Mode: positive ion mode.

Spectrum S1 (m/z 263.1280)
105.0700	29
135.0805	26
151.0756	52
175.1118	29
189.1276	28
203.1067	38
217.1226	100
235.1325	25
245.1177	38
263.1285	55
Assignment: Losses from the precursor: H2O to 245.1177, CH2O2 to 217.1226, C2H4O2 to 203.1067, C2H2O3 to 189.1276. Fragments with one fitting formula: 151.0756 C9H11O2+, 135.0805 C9H11O+, 105.0700 C8H9+. Formula: undetermined. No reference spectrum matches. RT 6.2 min.

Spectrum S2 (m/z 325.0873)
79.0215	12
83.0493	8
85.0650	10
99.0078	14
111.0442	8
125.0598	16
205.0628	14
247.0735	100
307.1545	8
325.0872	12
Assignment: Fragments with one fitting formula: 125.0598 C7H9O2+, 111.0442 C6H7O2+, 99.0078 C4H3O3+, 85.0650 C5H9O+, 83.0493 C5H7O+. Formula: undetermined. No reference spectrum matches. RT 6.2 min.

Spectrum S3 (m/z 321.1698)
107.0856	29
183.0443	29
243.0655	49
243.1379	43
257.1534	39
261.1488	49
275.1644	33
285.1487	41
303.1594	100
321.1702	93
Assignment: Ion C18H25O5+, likely [M+H]+ of C18H24O5; structure open. RT 6.3 min.
Peaks: 321.1702 C18H25O5+ (precursor) | 303.1594 C18H23O4+ | 285.1487 C18H21O3+ | 275.1644 C17H23O3+ | 261.1488 C16H21O3+ | 257.1534 C17H21O2+ | 243.1379 C16H19O2+ | 107.0856 C8H11+

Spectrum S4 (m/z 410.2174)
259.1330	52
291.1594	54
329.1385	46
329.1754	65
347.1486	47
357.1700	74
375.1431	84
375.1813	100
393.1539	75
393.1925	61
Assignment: Losses from the precursor: H2O + NH3 to 375.1813. Formula: undetermined. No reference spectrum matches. RT 6.3 min.

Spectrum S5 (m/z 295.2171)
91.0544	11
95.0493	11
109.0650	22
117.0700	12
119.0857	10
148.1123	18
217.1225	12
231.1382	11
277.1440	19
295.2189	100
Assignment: Best ion formula, uncertain: C20H27N2+. RT 6.3 min.

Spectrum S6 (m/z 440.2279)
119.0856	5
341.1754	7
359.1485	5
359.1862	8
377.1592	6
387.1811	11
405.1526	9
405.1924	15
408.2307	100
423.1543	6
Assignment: Ion C22H34NO8+, likely [M+NH4]+ of C22H30O8; structure open. Some main peaks are unassigned, so the spectrum may be mixed. RT 6.3 min.

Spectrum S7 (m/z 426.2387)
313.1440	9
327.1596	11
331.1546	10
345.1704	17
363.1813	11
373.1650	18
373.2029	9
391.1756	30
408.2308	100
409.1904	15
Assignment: Formula: undetermined. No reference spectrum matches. RT 6.4 min.

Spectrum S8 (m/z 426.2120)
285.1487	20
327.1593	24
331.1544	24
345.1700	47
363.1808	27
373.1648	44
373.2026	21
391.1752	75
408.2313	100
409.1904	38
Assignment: Ion C21H32NO8+, likely [M+NH4]+ of C21H28O8; structure open. RT 6.4 min.
Peaks: 391.1752 C21H27O7+ | 373.1648 C21H25O6+ | 363.1808 C20H27O6+ | 345.1700 C20H25O5+ | 331.1544 C19H23O5+ | 327.1593 C20H23O4+ | 285.1487 C18H21O3+

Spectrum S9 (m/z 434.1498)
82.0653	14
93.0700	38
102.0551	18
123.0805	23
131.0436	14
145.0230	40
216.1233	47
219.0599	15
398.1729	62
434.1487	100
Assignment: Losses from the precursor: HCl to 398.1729. Fragments with one fitting formula: 123.0805 C8H11O+, 102.0551 C4H8NO2+, 93.0700 C7H9+, 82.0653 C5H8N+. Formula: undetermined. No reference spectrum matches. RT 6.4 min.

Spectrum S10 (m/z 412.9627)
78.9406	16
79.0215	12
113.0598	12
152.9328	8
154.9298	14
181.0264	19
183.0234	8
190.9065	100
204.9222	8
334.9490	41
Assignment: Likely inorganic or metal-containing ion. RT 6.4 min.

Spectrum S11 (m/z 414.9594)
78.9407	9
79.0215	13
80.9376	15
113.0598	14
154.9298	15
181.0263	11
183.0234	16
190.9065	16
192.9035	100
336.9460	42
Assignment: Likely inorganic or metal-containing ion. RT 6.4 min.

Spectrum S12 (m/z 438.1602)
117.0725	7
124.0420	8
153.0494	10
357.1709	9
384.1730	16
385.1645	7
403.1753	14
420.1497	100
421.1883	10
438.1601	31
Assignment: Ion C23H30Cl2NO3+, likely [M+H]+ of C23H29Cl2NO3; structure open. This scan alone may not settle the call. RT 6.4 min.
Peaks: 438.1601 C23H30Cl2NO3+ (precursor) | 420.1497 C23H28Cl2NO2+ | 384.1730 C23H27ClNO2+

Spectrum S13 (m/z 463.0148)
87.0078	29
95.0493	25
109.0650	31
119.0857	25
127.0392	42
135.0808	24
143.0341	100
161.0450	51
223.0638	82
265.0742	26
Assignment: Tentative formulas, best first: C11H17N2O14P2+ 0.68. If right, neutral C11H16N2O14P2, [M+H]+. Under C11H17N2O14P2+: fragment formulas: 161.0450 C6H9O5+, 143.0341 C6H7O4+, 135.0808 C9H11O+, 127.0392 C6H7O3+, 119.0857 C9H11+, 109.0650 C7H9O+, 95.0493 C6H7O+, 87.0078 C3H3O3+. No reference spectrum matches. RT 6.4 min.

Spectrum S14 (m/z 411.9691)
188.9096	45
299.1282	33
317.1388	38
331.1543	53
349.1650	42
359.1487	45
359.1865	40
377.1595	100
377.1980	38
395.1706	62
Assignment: Formula: undetermined. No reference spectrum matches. RT 6.5 min.

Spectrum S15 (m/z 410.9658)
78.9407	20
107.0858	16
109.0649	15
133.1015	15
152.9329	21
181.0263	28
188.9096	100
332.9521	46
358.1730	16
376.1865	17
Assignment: Fragments with one fitting formula: 109.0649 C7H9O+, 107.0858 C8H11+. Formula: undetermined. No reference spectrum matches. RT 6.5 min.

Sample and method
Source given for the study: Ocean Environmental Samples
Acquired on: Q Exactive
Study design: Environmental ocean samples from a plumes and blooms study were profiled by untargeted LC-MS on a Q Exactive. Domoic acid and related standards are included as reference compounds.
Method: Q Exactive LC-MS
Dataset: 220420 PlumesBlooms EnvMetabOrbi
